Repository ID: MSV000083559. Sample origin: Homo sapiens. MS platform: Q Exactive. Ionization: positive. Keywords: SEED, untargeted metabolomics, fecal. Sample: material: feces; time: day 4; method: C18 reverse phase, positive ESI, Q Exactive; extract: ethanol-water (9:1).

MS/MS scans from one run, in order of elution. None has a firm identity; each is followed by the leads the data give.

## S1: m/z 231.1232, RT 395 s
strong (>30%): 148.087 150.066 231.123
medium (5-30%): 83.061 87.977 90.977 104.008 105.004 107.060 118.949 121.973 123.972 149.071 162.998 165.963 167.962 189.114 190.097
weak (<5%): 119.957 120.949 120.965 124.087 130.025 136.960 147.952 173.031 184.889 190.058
Tentative composition C12H15N4O+. The call may need more than this one scan. Confidence 0.81.
Assigned peaks: 231.123 = C12H15N4O+ (precursor) | 190.097 = C10H12N3O+ (loss of C2H3N) | 189.114 = C10H13N4+ (loss of C2H2O) | 150.066 = C7H8N3O+ (loss of C5H7N) | 149.071 = C8H9N2O+ (loss of C4H6N2) | 148.087 = C8H10N3+ (loss of C4H5NO) | 124.087 = C6H10N3+ (loss of C6H5NO) | 107.060 = C6H7N2+ (loss of C6H8N2O) | 83.061 = C4H7N2+ (loss of C8H8N2O)

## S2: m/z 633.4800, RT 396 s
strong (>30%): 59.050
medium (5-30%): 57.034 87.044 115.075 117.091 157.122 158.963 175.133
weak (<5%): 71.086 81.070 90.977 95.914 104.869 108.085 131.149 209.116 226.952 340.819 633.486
By mass alone: 87.044 C4H7O2+, 59.050 C3H7O+, 57.034 C3H5O+. No confident formula. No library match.

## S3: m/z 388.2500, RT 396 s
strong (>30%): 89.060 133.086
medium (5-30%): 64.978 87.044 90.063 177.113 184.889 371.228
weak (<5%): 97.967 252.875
By mass alone: 89.060 C4H9O2+, 87.044 C4H7O2+. Commonly read as 89.060 (polyethylene glycol unit), though other structures fit. Formula candidates: C20H38NO4S+ (60% of fragment height). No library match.

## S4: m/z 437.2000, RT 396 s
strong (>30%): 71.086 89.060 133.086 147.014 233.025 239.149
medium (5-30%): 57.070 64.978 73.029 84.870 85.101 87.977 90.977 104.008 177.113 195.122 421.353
By mass alone: 89.060 C4H9O2+, 85.101 C6H13+, 73.029 C3H5O2+, 71.086 C5H11+, 57.070 C4H9+. Commonly read as 89.060 (polyethylene glycol unit), though other structures fit. No confident formula. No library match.

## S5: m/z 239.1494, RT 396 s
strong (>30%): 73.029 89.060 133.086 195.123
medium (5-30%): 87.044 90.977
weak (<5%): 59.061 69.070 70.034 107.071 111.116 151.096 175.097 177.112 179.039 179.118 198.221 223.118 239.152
Likely pentaethylene glycol, OCCOCCOCCOCCOCCO (C10H22O6, [M+H]+). Likely class: Organooxygen compounds. Confidence 0.88.
Structure candidates for C10H22O6 [M+H]+, most likely first: 0.88 pentaethylene glycol, OCCOCCOCCOCCOCCO | 0.12 none of these
Assigned peaks: 239.152 = C10H23O6+ (precursor) | 195.123 = C8H19O5+ (loss of C2H4O) | 133.086 = C6H13O3+ (*CCOCCOCCO) | 89.060 = C4H9O2+ (*CCOCCO) | 87.044 = C4H7O2+ (loss of C6H16O4) | 73.029 = C3H5O2+ (loss of C7H18O4)

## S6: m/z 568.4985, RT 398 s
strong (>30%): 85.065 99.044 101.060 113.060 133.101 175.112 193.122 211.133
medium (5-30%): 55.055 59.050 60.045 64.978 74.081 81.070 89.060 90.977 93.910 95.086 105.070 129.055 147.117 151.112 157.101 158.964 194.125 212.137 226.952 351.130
By mass alone: 157.101 C12H13+, 151.112 C10H15O+, 147.117 C11H15+, 133.101 C10H13+, 129.055 C6H9O3+, 105.070 C8H9+, 95.086 C7H11+, 89.060 C4H9O2+, 81.070 C6H9+, 60.045 C2H6NO+, 59.050 C3H7O+, 55.055 C4H7+. No confident formula. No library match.

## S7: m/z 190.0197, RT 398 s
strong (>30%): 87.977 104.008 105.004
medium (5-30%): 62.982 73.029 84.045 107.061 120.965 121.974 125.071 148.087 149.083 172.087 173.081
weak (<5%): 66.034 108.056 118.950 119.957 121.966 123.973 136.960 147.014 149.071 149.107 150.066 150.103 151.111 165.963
No confident formula. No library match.

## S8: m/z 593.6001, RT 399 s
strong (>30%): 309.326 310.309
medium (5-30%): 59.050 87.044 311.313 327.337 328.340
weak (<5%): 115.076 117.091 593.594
Likely CCCCCCCCCCCCCCCCCC(=O)NCCNC(=O)CCCCCCCCCCCCCCCCC or a close isomer (C38H76N2O2, [M+H]+). Confidence 0.74.
Structure candidates for C38H76N2O2 [M+H]+, most likely first: 0.74 CCCCCCCCCCCCCCCCCC(=O)NCCNC(=O)CCCCCCCCCCCCCCCCC | 0.26 none of these
Assigned peaks: 593.594 = C38H77N2O2+ (precursor) | 327.337 = C20H43N2O+ | 310.309 = C20H40NO+ | 309.326 = C20H41N2+ | 87.044 = C4H7O2+ | 59.050 = C3H7O+

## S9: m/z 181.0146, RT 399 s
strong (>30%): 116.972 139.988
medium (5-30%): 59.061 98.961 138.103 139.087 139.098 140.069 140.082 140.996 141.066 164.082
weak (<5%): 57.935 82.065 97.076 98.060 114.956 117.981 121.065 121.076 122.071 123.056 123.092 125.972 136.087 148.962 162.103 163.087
Probably not a sample metabolite as such: nickel adduct ion, NiC6H9N3+. Confidence 0.54.

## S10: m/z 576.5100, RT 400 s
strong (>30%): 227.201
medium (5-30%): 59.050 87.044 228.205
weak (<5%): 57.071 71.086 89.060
By mass alone: 87.044 C4H7O2+, 59.050 C3H7O+. Formula candidates: C35H66N3O3+ (74% of fragment height). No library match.

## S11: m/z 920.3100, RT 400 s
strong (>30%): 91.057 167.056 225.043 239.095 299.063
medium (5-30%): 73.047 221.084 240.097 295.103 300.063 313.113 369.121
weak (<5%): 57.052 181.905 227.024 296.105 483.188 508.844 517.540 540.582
Reads as siloxane background ion. Confidence 0.95.

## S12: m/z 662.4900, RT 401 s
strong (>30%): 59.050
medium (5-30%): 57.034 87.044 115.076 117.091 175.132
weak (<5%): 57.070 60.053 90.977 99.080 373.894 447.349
By mass alone: 87.044 C4H7O2+, 59.050 C3H7O+, 57.034 C3H5O+. Formula candidates: C39H69NO5P+ (88% of fragment height). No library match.

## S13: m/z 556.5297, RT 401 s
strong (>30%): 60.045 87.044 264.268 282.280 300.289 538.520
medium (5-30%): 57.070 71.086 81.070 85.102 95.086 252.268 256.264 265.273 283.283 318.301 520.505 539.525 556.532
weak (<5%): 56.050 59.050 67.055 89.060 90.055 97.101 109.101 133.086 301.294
Tentatively the lipid Cer 34:0;O3 (C34H69NO4, [M+H]+). Confidence 0.69.
Assigned peaks: 556.532 = C34H70NO4+ (precursor) | 538.520 = C34H68NO3+ (loss of H2O) | 318.301 = C18H40NO3+ | 300.289 = C18H38NO2+ | 282.280 = C18H36NO+ | 264.268 = C18H34N+ | 256.264 = C16H34NO+ | 252.268 = C17H34N+ | 95.086 = C7H11+ | 87.044 = C4H7O2+ | 85.102 = C6H13+ | 81.070 = C6H9+ | 71.086 = C5H11+ | 67.055 = C5H7+ | 60.045 = C2H6NO+ | 57.070 = C4H9+ | 56.050 = C3H6N+

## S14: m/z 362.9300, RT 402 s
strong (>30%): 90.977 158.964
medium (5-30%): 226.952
Probably not a sample metabolite as such: salt cluster ion, C2H9O10SNa6+. Confidence 0.97.

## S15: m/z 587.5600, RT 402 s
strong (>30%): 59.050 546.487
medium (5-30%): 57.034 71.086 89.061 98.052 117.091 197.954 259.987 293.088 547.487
By mass alone: 89.061 C4H9O2+, 71.086 C5H11+, 59.050 C3H7O+, 57.034 C3H5O+. No confident formula. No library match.

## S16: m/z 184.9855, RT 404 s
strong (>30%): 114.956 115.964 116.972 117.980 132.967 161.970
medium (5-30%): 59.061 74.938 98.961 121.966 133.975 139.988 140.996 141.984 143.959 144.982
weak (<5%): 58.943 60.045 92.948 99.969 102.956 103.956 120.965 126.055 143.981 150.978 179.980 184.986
Reads as inorganic or metal-containing ion. Confidence 0.80.

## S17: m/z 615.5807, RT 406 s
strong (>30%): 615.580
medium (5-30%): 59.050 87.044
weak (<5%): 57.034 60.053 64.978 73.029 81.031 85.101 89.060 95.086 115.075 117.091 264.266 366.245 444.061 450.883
Reads as inorganic or metal-containing ion. A better scan would help confirm this. Confidence 0.78.

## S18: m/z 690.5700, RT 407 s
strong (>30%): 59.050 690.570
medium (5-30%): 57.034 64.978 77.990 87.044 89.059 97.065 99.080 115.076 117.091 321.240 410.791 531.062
By mass alone: 97.065 C6H9O+, 89.059 C4H9O2+, 87.044 C4H7O2+, 59.050 C3H7O+, 57.034 C3H5O+. No confident formula. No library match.

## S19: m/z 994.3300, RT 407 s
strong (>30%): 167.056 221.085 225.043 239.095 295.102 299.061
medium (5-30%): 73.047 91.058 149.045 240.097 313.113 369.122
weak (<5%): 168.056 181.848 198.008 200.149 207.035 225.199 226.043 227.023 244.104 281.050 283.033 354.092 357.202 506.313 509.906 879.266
Reads as siloxane background ion. Confidence 0.95.
